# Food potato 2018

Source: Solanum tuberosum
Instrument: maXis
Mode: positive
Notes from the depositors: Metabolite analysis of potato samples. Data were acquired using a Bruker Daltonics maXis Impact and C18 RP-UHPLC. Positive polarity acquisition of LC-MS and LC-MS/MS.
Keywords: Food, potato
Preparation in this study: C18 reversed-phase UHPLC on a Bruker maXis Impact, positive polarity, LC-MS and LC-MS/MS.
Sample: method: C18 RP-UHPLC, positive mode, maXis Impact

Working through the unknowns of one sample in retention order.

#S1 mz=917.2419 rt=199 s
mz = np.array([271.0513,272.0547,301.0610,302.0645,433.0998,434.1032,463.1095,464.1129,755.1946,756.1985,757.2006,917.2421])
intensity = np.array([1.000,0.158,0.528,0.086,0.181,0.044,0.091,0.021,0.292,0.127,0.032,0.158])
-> Tentative composition C39H49O25+. Confidence 0.60.
Annotated peaks: 755.1946 = C33H39O20+; 917.2421 = precursor

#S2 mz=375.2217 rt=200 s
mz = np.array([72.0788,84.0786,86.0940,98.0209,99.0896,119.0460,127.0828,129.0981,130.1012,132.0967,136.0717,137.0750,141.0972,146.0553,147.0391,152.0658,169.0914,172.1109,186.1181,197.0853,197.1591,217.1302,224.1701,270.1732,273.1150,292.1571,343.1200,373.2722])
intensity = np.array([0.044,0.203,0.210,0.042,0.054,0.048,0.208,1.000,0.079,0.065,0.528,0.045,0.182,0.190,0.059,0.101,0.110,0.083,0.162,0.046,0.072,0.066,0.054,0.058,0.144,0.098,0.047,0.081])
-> Fragments with one fitting formula: 99.0896 C5H11N2+, 86.0940 C5H12N+, 84.0786 C5H10N+. Possible markers: 86.0940 (leucine or isoleucine immonium), 84.0786 (lysine or pipecolate immonium).

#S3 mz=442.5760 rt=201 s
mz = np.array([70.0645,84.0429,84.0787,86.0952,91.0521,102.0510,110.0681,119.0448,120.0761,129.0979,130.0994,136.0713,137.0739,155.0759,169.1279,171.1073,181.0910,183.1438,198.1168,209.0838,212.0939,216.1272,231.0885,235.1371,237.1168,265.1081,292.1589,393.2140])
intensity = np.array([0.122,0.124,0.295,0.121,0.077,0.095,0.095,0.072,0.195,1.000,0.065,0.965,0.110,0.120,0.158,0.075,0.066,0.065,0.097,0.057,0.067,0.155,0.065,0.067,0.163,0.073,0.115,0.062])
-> Fragments with one fitting formula: 86.0952 C5H12N+, 84.0787 C5H10N+, 70.0645 C4H8N+. Possible markers: 84.0787 (lysine or pipecolate immonium).

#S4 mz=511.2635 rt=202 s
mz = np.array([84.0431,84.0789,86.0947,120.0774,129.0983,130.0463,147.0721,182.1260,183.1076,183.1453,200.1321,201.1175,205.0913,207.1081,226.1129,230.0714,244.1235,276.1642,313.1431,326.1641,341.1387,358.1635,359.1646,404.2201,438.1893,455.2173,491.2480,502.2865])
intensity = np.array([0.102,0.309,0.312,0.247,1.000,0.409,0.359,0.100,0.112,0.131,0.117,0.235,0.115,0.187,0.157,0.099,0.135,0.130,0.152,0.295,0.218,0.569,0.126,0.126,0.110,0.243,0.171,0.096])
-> Fragments with one fitting formula: 86.0947 C5H12N+, 84.0789 C5H10N+. Possible markers: 86.0947 (leucine or isoleucine immonium), 84.0789 (lysine or pipecolate immonium).

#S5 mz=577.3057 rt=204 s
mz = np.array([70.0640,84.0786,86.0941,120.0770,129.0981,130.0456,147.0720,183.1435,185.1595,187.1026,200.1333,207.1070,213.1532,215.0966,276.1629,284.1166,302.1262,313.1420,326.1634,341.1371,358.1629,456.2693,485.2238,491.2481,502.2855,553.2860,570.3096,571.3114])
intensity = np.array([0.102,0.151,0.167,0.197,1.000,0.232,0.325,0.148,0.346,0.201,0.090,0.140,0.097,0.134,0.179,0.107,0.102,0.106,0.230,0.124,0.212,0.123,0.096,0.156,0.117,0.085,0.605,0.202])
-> Fragments with one fitting formula: 86.0941 C5H12N+, 84.0786 C5H10N+, 70.0640 C4H8N+. Possible markers: 86.0941 (leucine or isoleucine immonium), 84.0786 (lysine or pipecolate immonium).

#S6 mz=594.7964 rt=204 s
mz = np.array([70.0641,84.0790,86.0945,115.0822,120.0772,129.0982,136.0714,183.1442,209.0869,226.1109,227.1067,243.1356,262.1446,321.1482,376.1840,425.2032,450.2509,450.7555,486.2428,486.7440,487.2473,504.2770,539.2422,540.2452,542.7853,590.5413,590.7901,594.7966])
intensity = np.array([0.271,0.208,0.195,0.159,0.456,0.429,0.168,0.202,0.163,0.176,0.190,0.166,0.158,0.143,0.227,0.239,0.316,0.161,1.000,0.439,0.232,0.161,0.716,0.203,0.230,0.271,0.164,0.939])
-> Fragments with one fitting formula: 86.0945 C5H12N+, 84.0790 C5H10N+, 70.0641 C4H8N+. Possible markers: 86.0945 (leucine or isoleucine immonium), 84.0790 (lysine or pipecolate immonium), 70.0641 (proline immonium).

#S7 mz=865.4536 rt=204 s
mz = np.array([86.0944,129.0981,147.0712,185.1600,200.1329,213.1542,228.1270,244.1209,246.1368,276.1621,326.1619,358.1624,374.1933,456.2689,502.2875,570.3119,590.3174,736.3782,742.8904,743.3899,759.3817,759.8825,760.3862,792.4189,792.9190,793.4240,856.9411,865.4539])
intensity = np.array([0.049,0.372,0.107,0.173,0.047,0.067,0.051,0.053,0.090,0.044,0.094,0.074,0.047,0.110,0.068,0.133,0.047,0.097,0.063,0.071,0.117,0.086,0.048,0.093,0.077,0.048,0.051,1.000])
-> Fragments with one fitting formula: 86.0944 C5H12N+.

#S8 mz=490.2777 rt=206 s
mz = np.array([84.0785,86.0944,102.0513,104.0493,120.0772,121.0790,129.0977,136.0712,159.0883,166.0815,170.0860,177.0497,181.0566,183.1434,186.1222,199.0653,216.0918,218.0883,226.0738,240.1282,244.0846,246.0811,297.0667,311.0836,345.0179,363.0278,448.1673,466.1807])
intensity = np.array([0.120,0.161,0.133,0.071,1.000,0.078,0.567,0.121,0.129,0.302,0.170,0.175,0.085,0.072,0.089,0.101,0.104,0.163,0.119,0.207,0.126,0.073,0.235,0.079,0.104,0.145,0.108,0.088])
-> Fragments with one fitting formula: 104.0493 C7H6N+, 86.0944 C5H12N+, 84.0785 C5H10N+. Possible markers: 86.0944 (leucine or isoleucine immonium).
